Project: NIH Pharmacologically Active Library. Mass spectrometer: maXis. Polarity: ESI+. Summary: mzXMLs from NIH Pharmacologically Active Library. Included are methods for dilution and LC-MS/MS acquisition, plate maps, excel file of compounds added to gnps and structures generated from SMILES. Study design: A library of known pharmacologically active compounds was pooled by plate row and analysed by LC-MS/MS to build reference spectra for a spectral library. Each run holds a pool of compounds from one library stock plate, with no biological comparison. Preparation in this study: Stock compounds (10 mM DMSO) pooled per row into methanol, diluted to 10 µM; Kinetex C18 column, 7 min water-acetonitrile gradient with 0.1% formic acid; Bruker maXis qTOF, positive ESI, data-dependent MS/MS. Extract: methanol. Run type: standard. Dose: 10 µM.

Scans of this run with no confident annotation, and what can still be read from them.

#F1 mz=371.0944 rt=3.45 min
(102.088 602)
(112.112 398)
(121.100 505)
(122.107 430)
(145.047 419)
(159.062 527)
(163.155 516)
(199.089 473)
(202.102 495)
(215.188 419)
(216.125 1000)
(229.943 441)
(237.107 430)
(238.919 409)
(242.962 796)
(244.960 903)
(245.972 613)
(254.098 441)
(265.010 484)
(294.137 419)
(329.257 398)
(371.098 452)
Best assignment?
Best ion formula, uncertain: C16H24BrN2O3+. A better scan would help confirm this. Much of the strong signal is not assigned to this ion.

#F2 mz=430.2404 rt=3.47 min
(73.987 182) [CNO3+]
(81.943 117)
(99.047 162)
(112.985 88) [C4HO4+]
(115.039 100) [C5H7O3+ (piece *C(=O)CCC(=O)OC)]
(123.117 262) [C9H15+]
(159.063 367)
(160.076 120) [C10H10NO+]
(171.145 157)
(190.132 131)
(216.123 1000) [C10H18NO4+]
(217.125 245)
(227.074 142) [C7H15O8+]
(242.132 245)
(259.043 157) [C10H11O8+]
(274.022 91)
(286.022 94)
(298.200 105) [C16H28NO4+]
(310.200 100) [C17H28NO4+]
(313.233 148) [C18H33O4+]
(354.982 131)
(430.243 142) [C21H36NO8+ precursor]
What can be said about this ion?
Likely COC(=O)CCC(=O)OCCN1C(C)(C)CC(OC(=O)CCC(=O)OC)CC1(C)C (C21H35NO8, [M+H]+). A better scan would help confirm this.
Structure candidates for C21H35NO8 [M+H]+, most likely first: COC(=O)CCC(=O)OCCN1C(C)(C)CC(OC(=O)CCC(=O)OC)CC1(C)C, p=0.73 | not listed, p=0.27

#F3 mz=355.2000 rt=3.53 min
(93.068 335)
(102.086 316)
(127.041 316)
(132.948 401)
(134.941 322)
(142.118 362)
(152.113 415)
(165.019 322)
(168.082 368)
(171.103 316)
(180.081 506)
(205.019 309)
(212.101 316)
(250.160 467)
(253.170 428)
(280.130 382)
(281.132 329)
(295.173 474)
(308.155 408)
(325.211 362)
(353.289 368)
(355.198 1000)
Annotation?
Best ion formula, uncertain: C21H27N2O3+. A better scan would help confirm this.

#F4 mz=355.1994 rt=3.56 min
(161.940 255)
(171.106 218)
(181.084 337) [C10H13O3+]
(219.101 243) [C13H15O3+]
(222.128 329) [C16H16N+]
(223.132 251) [C13H19O3+]
(225.131 337)
(236.106 255) [C16H14NO+]
(239.087 255)
(253.169 535) [C17H21N2+]
(254.112 370)
(278.120 259) [C18H16NO2+]
(279.127 658)
(280.129 560) [C18H18NO2+]
(286.146 214)
(294.148 317) [C19H20NO2+]
(295.178 407) [C19H23N2O+]
(308.150 724)
(326.169 304)
(337.190 379) [C21H25N2O2+]
(338.189 609)
(355.197 1000) [C21H27N2O3+ precursor]
Annotation?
Best ion formula, uncertain: C21H27N2O3+.

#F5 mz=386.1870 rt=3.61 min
(97.128 159)
(98.084 176)
(100.077 365) [C5H10NO+]
(102.093 206) [C5H12NO+]
(108.109 159)
(123.116 156) [C9H15+]
(124.122 183)
(141.147 169)
(143.093 206)
(143.117 764) [C7H15N2O+]
(164.013 153)
(170.053 159)
(171.146 1000)
(181.041 173)
(193.135 136) [C8H21N2OS+]
(196.073 150) [C13H10NO+]
(215.031 213)
(222.081 156)
(228.046 299) [C13H10NOS+]
(273.966 196)
(318.863 209)
(386.191 259) [C21H28N3O2S+ precursor]
What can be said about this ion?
Best ion formula, uncertain: C21H28N3O2S+. Class: Benzothiazines.
Structure candidates for C21H27N3O2S [M+H]+, most likely first: OCCN1CCN(CCCN2c3ccccc3Sc3cc(O)ccc32)CC1 (in silico), p=0.11 | OCCN1CCN(CCCN2c3ccccc3Sc3ccc(O)cc32)CC1 (in silico), p=0.03 | O=S1c2ccccc2N(CCCN2CCN(CCO)CC2)c2ccccc21 (in silico), p=0.03 | not listed, p=0.83

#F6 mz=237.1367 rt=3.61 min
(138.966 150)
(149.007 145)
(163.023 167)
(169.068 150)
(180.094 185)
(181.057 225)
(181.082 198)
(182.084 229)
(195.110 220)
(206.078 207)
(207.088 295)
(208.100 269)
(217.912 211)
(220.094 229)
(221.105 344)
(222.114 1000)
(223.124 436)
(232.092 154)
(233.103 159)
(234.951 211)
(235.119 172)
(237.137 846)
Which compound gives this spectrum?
Best ion formula, uncertain: C16H17N2+. Much of the strong signal is not assigned to this ion.

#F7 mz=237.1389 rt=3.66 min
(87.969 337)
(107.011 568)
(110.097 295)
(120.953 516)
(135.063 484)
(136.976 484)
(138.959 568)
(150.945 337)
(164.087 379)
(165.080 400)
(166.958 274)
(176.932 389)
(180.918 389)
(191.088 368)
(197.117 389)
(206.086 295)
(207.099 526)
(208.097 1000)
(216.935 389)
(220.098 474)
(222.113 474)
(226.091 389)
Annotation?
Best ion formula, uncertain: C16H17N2+. A better scan would help confirm this. Much of the strong signal is not assigned to this ion.

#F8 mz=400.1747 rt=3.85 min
(145.061 370)
(161.057 377)
(178.107 398) [C7H16NO4+]
(234.104 406)
(240.072 500)
(241.099 391) [C19H13+]
(243.068 377)
(251.071 464) [C16H11O3+]
(255.054 464)
(267.091 572)
(279.093 515)
(282.131 536) [C14H20NO5+]
(283.077 427) [C20H11O2+]
(284.093 435) [C16H14NO4+]
(294.088 464)
(295.102 420)
(298.136 413)
(300.124 558) [C17H18NO4+]
(301.133 464)
(310.118 1000)
(360.248 384)
(368.150 391) [C21H22NO5+]
What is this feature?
Best ion formula, uncertain: C22H26NO6+.
Structure candidates for C22H25NO6 [M+H]+, most likely first: gamma-Lumicolchicine, COC1=CC2C3=C(C(NC(C)=O)CCc4cc(OC)c(OC)c(OC)c43)C2C1=O, p=0.24 | Colchicine, COc1cc2c(c(OC)c1OC)-c1ccc(OC)c(=O)cc1C(NC(C)=O)CC2, p=0.10 | COc1cc2c(c(OC)c1OC)-c1ccc(=O)c(OC)cc1C(NC(C)=O)CC2, p=0.04 | N-Formyldemecolcine, COc1cc2c(c(OC)c1OC)-c1ccc(OC)c(=O)cc1C(N(C)C=O)CC2, p=0.03 | not listed, p=0.59

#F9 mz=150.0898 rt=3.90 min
(95.011 45)
(102.046 491)
(104.057 118)
(105.069 600) [C8H9+]
(106.064 1000) [C7H8N+]
(106.117 64)
(107.052 391)
(107.068 727)
(117.060 409)
(120.075 327)
(132.082 209) [C9H10N+]
(148.085 155)
Identity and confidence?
Likely formula C9H11NO ([M+H]+, ion C9H12NO+).
Structure candidates for C9H11NO [M+H]+, most likely first: N-(2,4-Dimethylphenyl)formamide, Cc1ccc(NC=O)c(C)c1, p=0.38 | not listed, p=0.62

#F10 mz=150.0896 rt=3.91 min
(105.069 500) [C8H9+]
(106.065 620) [C7H8N+]
(107.073 1000)
(108.070 478)
(117.051 261)
(118.057 380)
(121.071 315)
(123.150 228)
(140.981 228)
What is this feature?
Likely N-(2,4-Dimethylphenyl)formamide, Cc1ccc(NC=O)c(C)c1 (C9H11NO, [M+H]+).

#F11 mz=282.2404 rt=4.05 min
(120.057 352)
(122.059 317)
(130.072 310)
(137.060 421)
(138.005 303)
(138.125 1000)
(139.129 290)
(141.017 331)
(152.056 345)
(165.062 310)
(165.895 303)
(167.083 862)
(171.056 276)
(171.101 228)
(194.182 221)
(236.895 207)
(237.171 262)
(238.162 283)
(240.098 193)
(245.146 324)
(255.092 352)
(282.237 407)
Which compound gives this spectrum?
Best ion formula, uncertain: C17H32NO2+. A better scan would help confirm this. Much of the strong signal is not assigned to this ion.

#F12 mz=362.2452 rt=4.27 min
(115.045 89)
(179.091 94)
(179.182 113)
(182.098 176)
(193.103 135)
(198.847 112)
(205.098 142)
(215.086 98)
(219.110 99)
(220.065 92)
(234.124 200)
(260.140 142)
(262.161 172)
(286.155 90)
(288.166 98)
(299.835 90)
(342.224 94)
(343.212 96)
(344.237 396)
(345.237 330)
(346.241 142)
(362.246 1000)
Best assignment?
Tentatively Butaclamol, CC(C)(C)C1(O)CCN2CC3c4ccccc4CCc4cccc(c43)C2C1 (C25H31NO, [M+H]+).

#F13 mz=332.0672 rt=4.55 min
(95.061 408) [C5H7N2+]
(121.038 1000) [C6H5N2O+]
(128.051 229) [C9H6N+]
(133.044 234)
(136.057 248)
(140.913 206)
(146.059 165) [C9H8NO+]
(147.092 206) [C9H11N2+]
(149.131 216)
(162.064 188)
(164.019 211)
(164.082 431) [C8H10N3O+]
(164.102 211)
(166.978 234)
(168.998 188)
(172.031 183)
(175.105 202)
(187.885 174)
(273.130 220)
(296.165 193)
(324.879 211)
(330.283 197)
Which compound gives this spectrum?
Tentatively Piroxicam, CN1C(C(=O)Nc2ccccn2)=C(O)c2ccccc2S1(=O)=O (C15H13N3O4S, [M+H]+). Class: Benzothiazines.
Structure candidates for C15H13N3O4S [M+H]+, most likely first: Piroxicam, CN1C(C(=O)Nc2ccccn2)=C(O)c2ccccc2S1(=O)=O, p=0.65 | CN1C(=C(O)Nc2ccccn2)C(=O)c2ccccc2S1(=O)=O, p=0.10 | not listed, p=0.25

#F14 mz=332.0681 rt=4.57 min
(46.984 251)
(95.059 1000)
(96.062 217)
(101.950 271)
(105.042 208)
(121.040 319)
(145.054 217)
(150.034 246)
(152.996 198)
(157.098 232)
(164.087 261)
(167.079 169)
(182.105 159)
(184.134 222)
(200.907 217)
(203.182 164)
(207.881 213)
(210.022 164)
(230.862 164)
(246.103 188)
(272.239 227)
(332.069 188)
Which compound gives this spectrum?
Piroxicam, CN1C(C(=O)Nc2ccccn2)=C(O)c2ccccc2S1(=O)=O or a close isomer (C15H13N3O4S, [M+H]+).

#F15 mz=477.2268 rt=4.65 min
(100.121 70)
(102.040 71)
(125.942 74)
(163.176 93)
(176.102 61)
(202.833 73)
(210.128 141) [C15H16N+]
(214.928 89)
(241.921 68)
(250.085 70) [C16H12NO2+]
(250.177 1000) [C15H24NO2+]
(250.226 61)
(251.125 425)
(251.177 109)
(252.081 70) [C19H10N+]
(252.132 80)
(266.148 468)
(267.151 64)
(279.146 71) [C18H19N2O+]
(284.156 67)
(328.957 67)
(355.249 68)
What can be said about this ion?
Tentatively Loperamide, CN(C)C(=O)C(CCN1CCC(O)(c2ccc(Cl)cc2)CC1)(c1ccccc1)c1ccccc1 (C29H33ClN2O2, [M+H]+).
Structure candidates for C29H33ClN2O2 [M+H]+, most likely first: Loperamide, CN(C)C(=O)C(CCN1CCC(O)(c2ccc(Cl)cc2)CC1)(c1ccccc1)c1ccccc1, p=0.61 | not listed, p=0.39

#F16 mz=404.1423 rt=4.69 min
(91.048 56)
(96.135 57)
(104.049 50)
(124.120 51)
(125.902 54)
(131.087 85)
(132.079 267) [C9H10N+]
(143.083 74)
(143.119 51)
(145.049 74)
(158.033 48)
(160.111 1000)
(161.113 69)
(211.126 51)
(227.030 267) [C9H5F6+ (piece *Cc1cc(C(F)(F)F)cc(C(F)(F)F)c1)]
(247.129 49) [C13H18F3O+]
(250.860 51)
(295.183 51)
(297.065 96)
(317.075 146) [C16H11F6+]
(320.040 51)
(386.134 50) [C20H18F6N+]
Identity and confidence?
Likely FC(F)(F)c1cc(COC2CCCNC2c2ccccc2)cc(C(F)(F)F)c1 (C20H19F6NO, [M+H]+).
Structure candidates for C20H19F6NO [M+H]+, most likely first: FC(F)(F)c1cc(COC2CCCNC2c2ccccc2)cc(C(F)(F)F)c1, p=0.83 | NC1CCC(OCc2cc(C(F)(F)F)cc(C(F)(F)F)c2)C1c1ccccc1, p=0.04 | FC(F)(F)c1ccc(COC2CCCNC2c2ccccc2)c(C(F)(F)F)c1, p=0.03 | not listed, p=0.10

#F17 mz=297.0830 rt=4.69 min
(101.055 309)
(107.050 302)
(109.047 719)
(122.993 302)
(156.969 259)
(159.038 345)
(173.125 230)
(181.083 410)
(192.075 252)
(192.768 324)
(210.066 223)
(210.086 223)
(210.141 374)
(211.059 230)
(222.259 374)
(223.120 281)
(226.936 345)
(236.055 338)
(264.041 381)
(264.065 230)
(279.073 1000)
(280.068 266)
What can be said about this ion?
Tentatively Flunixin, Cc1c(Nc2ncccc2C(=O)O)cccc1C(F)(F)F (C14H11F3N2O2, [M+H]+).

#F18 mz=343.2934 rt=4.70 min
(80.921 68)
(95.085 149) [C7H11+]
(102.004 81)
(102.094 80)
(108.998 96)
(109.102 66) [C8H13+]
(123.124 93)
(130.084 73)
(142.004 91)
(148.011 74)
(165.165 81) [C12H21+]
(171.200 64)
(178.937 76)
(183.176 310) [C12H23O+]
(184.080 80)
(200.056 98)
(228.104 71)
(240.229 1000) [C15H30NO+]
(241.233 244)
(265.050 81)
(311.281 68)
(324.227 93)
What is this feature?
Best ion formula, uncertain: C19H39N2O3+. Class: Carboxylic acids and derivatives.

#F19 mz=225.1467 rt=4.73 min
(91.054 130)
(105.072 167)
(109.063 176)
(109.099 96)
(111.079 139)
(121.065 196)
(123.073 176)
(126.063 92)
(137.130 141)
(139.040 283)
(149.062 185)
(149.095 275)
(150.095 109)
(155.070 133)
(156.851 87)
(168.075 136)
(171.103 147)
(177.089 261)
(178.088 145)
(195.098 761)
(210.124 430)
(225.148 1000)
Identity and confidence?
Best ion formula, uncertain: C13H21O3+. A better scan would help confirm this.

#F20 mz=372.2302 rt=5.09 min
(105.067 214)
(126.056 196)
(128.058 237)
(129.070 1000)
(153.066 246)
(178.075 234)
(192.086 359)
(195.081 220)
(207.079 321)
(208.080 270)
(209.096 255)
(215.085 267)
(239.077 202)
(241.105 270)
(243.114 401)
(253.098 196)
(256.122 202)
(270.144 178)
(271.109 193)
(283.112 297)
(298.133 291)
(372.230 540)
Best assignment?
Tentatively tamoxifen, CCC(=C(c1ccccc1)c1ccc(OCCN(C)C)cc1)c1ccccc1 (C26H29NO, [M+H]+).

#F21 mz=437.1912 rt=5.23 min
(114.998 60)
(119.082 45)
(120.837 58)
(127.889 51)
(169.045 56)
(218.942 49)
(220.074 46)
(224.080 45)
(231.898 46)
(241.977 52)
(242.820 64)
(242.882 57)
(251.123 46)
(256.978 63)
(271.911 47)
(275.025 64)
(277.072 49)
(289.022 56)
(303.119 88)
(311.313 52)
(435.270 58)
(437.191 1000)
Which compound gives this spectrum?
Best ion formula, uncertain: C24H30NaO6+. Another ion of the same compound would help confirm this.

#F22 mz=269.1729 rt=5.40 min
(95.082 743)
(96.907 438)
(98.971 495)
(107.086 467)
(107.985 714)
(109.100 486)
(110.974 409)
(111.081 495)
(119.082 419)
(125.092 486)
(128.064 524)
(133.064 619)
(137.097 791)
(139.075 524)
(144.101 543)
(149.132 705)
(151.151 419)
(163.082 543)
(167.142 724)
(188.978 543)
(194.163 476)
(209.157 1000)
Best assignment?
Best ion formula, uncertain: C15H25O4+. A better scan would help confirm this. Much of the strong signal is not assigned to this ion.
